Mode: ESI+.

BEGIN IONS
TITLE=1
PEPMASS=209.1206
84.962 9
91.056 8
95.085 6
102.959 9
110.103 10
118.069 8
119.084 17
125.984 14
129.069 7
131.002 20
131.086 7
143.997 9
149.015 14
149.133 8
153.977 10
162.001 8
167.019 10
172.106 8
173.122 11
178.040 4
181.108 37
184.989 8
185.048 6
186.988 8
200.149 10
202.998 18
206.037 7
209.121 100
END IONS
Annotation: Not annotated. RT 5.8 min.

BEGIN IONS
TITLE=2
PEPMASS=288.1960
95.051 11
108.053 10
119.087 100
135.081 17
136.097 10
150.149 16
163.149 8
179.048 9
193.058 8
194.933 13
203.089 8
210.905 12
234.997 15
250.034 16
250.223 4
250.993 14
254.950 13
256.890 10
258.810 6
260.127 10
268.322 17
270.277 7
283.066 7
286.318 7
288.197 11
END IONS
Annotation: Ion formula C18H26NO2+; adduct and structure open. This scan alone may not settle the call. RT 5.9 min.

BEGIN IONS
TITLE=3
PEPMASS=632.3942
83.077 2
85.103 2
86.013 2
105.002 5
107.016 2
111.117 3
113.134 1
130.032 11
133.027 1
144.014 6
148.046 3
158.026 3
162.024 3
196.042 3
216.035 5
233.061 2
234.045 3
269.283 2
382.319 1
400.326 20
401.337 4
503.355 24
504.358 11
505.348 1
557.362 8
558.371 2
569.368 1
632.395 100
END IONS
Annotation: Likely formula C31H57N3O8S ([M+H]+, ion C31H58N3O8S+). Likely class: Carboxylic acids and derivatives. RT 5.9 min.
Annotated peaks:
- 107.016 C3H7O2S+
- 111.117 C8H15+
- 130.032 C5H8NOS+
- 144.014 CH6NO7+
- 162.024 C8H6N2S+•
- 216.035 C11H8N2OS+•
- 233.061 C16H9O2+
- 234.045 C8H12NO5S+
- 400.326 C23H46NO2S+
- 401.337 C22H45N2O4+
- 503.355 C29H49N3O2S+•
- 557.362 C29H53N2O6S+ (C2H5NO2 lost)
- 632.395 C31H58N3O8S+ (precursor)
Possible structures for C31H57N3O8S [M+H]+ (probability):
- CCCCCCCCCCCCCCCCCCOC(=O)CCSCC(NC(=O)CCC(N)C(=O)O)C(=O)NCC(=O)O (in silico), p=0.22
- other, p=0.78

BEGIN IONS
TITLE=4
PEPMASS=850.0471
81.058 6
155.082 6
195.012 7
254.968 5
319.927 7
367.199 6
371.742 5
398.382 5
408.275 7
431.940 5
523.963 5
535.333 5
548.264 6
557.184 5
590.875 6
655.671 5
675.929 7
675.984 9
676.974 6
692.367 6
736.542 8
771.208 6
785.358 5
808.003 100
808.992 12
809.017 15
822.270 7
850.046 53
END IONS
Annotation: Precursor loses C3H6 to 808.003. Low-mass fragments fit 155.082 C7H11N2O2+. RT 5.9 min.

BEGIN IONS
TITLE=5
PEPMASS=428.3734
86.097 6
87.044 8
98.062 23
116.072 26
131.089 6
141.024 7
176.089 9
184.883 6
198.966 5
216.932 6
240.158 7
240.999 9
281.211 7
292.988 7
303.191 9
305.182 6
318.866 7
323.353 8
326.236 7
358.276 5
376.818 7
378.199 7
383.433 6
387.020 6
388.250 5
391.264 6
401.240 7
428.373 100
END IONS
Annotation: Tentative composition C25H50NO4+. RT 6.1 min.

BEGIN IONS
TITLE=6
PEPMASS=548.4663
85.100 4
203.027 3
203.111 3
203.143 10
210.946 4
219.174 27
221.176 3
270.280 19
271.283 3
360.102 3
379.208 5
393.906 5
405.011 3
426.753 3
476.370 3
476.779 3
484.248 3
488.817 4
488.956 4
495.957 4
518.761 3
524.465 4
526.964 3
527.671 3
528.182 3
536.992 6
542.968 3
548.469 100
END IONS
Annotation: Formula candidates: C34H62NO4+ (score 0.14, explains 32%). RT 6.1 min.

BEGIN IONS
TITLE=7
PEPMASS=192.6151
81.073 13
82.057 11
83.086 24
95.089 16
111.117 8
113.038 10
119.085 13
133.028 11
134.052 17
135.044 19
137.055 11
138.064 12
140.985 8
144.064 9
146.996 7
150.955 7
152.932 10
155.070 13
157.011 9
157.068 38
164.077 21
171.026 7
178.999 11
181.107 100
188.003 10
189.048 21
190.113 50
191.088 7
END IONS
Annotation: Unassigned. RT 6.6 min.

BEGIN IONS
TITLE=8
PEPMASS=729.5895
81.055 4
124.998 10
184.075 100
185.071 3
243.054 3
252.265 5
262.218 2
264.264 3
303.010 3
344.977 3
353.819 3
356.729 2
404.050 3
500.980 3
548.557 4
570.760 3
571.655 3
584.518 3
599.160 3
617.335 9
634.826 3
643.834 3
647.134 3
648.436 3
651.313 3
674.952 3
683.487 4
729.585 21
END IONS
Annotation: Likely formula C41H81N2O6P ([M+H]+, ion C41H82N2O6P+). RT 6.9 min.
Annotated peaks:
- 124.998 C4HN2O3+
- 184.075 C12H10NO+
- 729.585 C41H82N2O6P+ (precursor)

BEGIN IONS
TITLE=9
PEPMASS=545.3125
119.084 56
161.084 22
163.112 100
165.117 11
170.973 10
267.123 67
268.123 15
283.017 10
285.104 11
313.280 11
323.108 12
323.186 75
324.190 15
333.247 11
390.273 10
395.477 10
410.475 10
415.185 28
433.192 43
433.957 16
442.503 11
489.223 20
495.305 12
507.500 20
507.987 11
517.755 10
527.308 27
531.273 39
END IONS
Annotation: Tentative composition C31H45O8+. RT 7.1 min.

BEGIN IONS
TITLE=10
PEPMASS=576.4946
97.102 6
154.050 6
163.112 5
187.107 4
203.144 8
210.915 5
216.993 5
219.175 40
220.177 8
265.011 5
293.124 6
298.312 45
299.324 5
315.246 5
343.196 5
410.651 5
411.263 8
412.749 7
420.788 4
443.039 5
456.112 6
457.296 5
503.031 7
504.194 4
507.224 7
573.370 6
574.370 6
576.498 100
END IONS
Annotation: Low-mass fragments fit 163.112 C11H15O+, 154.050 C7H8NO3+, 97.102 C7H13+. RT 7.2 min.

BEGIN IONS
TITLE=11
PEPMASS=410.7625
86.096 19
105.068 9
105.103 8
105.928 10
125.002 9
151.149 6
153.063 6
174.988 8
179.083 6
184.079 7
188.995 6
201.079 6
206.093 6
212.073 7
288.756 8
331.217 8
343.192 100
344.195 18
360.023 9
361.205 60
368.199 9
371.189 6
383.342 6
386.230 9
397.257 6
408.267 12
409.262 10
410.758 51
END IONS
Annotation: Low-mass fragments fit 151.149 C11H19+, 86.096 C5H12N+. Often a marker: 86.096 (leucine or isoleucine immonium); isomers are possible. RT 8.0 min.

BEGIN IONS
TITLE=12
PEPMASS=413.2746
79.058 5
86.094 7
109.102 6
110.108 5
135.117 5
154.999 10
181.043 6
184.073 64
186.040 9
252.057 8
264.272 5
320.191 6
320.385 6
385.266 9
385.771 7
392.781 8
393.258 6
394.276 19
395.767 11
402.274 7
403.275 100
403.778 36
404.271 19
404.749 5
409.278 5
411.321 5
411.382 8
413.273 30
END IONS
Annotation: Low-mass fragments fit 135.117 C10H15+, 109.102 C8H13+. RT 9.2 min.

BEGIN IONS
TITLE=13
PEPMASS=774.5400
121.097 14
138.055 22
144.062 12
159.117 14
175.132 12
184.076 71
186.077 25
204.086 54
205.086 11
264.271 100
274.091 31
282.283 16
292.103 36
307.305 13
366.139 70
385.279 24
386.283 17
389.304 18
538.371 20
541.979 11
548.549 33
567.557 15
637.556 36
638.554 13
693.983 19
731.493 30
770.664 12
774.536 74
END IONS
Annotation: Low-mass fragments fit 159.117 C12H15+, 121.097 C4H13N2O2+. RT 9.9 min.

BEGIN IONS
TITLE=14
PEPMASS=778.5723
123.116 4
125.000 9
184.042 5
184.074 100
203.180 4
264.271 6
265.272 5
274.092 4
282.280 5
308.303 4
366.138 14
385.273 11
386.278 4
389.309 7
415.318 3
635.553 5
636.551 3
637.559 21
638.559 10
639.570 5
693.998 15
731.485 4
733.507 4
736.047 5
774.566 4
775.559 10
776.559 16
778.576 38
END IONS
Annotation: Tentative composition C45H81NO7P+. Likely class: Glycerophospholipids. This scan alone may not settle the call. RT 9.9 min.
Annotated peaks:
- 125.000 C2H6O4P+
- 184.074 C5H15NO4P+
- 282.280 C18H36NO+
- 366.138 C22H23O3P+•
- 635.553 C40H76O3P+ (C5H5NO4 lost)
- 637.559 C43H73O3+ (C2H8NO4P lost)
- 639.570 C43H75O3+ (C2H6NO4P lost)
- 778.576 C45H81NO7P+ (precursor)

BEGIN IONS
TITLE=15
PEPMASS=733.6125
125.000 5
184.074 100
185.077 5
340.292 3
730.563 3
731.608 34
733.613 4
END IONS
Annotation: Tentative composition C41H84N2O6P+. The selected precursor is its M+2 isotope peak. RT 10.4 min.

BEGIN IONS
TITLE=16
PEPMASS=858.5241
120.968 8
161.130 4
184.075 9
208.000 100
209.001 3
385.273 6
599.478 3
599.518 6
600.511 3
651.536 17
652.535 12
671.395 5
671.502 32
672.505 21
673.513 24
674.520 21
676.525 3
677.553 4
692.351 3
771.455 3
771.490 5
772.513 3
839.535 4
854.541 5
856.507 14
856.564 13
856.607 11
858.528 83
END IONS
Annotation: Probably PS 40:6, C46H78NO10P, as [M+Na]+. RT 10.5 min.
Annotated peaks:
- 120.968 C2H2O4P+
- 184.075 C5H15NO4P+
- 671.395 C35H60O10P+ (C11H18NNa lost)
- 677.553 C45H73O4+ (CH5NNaO6P lost)
- 858.528 C46H78NNaO10P+ (precursor)

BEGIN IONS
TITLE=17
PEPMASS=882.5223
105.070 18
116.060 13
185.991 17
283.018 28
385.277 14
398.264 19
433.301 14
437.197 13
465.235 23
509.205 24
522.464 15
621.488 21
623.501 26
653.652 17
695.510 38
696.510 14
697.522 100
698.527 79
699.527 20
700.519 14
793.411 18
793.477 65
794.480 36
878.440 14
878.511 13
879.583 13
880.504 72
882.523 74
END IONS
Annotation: Low-mass fragments fit 105.070 C8H9+. RT 10.7 min.

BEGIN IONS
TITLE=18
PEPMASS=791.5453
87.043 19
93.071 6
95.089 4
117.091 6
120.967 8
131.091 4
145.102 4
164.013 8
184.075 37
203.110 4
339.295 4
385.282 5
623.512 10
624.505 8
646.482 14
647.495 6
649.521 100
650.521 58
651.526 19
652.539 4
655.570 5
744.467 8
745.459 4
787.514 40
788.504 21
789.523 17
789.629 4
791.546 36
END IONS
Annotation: Tentative composition C45H77NO8P+. The selected precursor is its M+1 isotope peak. RT 10.9 min.

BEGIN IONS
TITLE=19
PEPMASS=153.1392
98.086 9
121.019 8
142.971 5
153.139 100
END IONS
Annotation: Tentative composition C9H17N2+. RT 11.0 min.

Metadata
Sample origin: Mus musculus
MS platform: maXis
Treatment: saline, no Streptococcus
Material: brain
Study: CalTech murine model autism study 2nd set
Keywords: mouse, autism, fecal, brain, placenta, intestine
